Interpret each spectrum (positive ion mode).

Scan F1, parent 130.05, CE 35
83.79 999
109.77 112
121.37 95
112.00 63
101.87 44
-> Ion formula probably C5H8NO3+. This spectrum alone may not be enough to confirm it. tR 65.6 min.

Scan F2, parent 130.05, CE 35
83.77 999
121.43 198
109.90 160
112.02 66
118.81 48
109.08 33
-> Ion formula probably C5H8NO3+. This spectrum alone may not be enough to confirm it. tR 65.6 min.

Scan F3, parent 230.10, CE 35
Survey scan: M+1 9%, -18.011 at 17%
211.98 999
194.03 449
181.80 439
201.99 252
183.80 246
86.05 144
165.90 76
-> Ion formula probably C10H16NO5+. This spectrum alone may not be enough to confirm it. tR 67.3 min.

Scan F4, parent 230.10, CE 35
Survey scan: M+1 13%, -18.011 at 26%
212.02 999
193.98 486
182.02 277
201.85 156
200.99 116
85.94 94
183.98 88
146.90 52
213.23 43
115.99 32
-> Ion formula probably C10H16NO5+. This spectrum alone may not be enough to confirm it. tR 67.5 min.

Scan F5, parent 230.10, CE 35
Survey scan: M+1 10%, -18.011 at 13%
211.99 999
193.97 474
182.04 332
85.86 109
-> Ion formula probably C10H16NO5+. This spectrum alone may not be enough to confirm it. tR 67.8 min.

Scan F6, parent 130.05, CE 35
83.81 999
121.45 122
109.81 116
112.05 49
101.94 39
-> Ion formula probably C5H8NO3+. This spectrum alone may not be enough to confirm it. tR 68.0 min.

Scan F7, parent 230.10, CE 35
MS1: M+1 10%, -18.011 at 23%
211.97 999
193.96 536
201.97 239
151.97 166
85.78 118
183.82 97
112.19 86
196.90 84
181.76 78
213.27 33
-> Ion formula probably C10H16NO5+. This spectrum alone may not be enough to confirm it. tR 68.0 min.

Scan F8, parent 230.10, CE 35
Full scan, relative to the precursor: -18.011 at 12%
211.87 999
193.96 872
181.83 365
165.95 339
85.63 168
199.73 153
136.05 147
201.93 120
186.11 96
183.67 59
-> Ion formula probably C10H16NO5+. This spectrum alone may not be enough to confirm it. tR 68.1 min.

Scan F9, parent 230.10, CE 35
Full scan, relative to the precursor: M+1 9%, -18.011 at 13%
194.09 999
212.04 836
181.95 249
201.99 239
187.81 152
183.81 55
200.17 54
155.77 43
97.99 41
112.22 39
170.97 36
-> Ion formula probably C10H16NO5+. This spectrum alone may not be enough to confirm it. tR 68.5 min.

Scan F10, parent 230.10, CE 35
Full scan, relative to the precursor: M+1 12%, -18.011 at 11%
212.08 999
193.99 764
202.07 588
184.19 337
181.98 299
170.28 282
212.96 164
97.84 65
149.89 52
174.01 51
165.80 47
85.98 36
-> Ion formula probably C10H16NO5+. This spectrum alone may not be enough to confirm it. tR 68.5 min.

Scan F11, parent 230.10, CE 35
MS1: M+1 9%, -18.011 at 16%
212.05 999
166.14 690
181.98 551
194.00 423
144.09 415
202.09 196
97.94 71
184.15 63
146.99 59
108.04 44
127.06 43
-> Ion formula probably C10H16NO5+. This spectrum alone may not be enough to confirm it. tR 68.8 min.

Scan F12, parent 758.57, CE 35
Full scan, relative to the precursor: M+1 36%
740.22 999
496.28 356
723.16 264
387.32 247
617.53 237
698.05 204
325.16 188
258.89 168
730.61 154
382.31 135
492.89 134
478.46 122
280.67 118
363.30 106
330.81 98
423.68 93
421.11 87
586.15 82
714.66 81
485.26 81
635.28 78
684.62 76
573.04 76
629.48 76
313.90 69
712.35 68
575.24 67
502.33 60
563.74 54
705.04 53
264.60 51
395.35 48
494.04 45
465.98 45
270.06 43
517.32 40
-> Ion formula probably C42H81NO8P+. This spectrum alone may not be enough to confirm it. tR 68.9 min.

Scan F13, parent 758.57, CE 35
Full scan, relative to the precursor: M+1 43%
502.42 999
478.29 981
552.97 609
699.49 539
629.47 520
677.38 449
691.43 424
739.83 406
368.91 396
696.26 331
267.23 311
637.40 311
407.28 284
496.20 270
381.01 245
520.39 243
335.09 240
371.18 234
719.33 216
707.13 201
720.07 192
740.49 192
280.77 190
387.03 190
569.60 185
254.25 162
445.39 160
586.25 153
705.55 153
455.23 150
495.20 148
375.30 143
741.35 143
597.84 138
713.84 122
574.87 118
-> Ion formula probably C42H81NO8P+. This spectrum alone may not be enough to confirm it. tR 68.9 min.

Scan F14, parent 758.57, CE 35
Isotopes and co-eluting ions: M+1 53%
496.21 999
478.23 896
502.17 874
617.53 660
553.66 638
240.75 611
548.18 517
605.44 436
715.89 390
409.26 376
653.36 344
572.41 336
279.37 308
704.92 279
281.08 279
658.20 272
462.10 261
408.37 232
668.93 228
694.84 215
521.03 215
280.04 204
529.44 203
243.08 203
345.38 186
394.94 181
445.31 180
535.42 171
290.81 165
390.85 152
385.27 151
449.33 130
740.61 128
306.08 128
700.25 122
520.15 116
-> Ion formula probably C42H81NO8P+. This spectrum alone may not be enough to confirm it. tR 69.0 min.

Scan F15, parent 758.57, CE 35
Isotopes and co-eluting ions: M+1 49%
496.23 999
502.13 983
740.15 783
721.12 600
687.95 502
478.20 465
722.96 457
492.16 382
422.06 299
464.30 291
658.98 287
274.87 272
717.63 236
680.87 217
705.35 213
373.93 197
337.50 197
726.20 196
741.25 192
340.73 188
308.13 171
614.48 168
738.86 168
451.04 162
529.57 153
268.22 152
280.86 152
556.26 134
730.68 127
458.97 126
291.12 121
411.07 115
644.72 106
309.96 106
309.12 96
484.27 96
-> Ion formula probably C42H81NO8P+. This spectrum alone may not be enough to confirm it. tR 69.1 min.

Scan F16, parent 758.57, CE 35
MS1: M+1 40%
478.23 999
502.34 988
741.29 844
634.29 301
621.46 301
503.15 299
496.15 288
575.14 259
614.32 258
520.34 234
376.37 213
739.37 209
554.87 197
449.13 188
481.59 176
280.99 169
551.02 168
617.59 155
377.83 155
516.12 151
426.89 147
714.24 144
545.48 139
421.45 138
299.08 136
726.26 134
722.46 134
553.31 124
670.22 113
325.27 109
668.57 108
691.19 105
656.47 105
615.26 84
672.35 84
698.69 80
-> Ion formula probably C42H81NO8P+. This spectrum alone may not be enough to confirm it. tR 69.1 min.

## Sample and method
Source given for the study: Solanum lycopersicum
Mass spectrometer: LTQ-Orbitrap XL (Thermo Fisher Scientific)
Sample metadata: organism: Solanum lycopersicum; isolate: KTP001; dev stage: stage 2 fruit; tissue: fruit
Dataset: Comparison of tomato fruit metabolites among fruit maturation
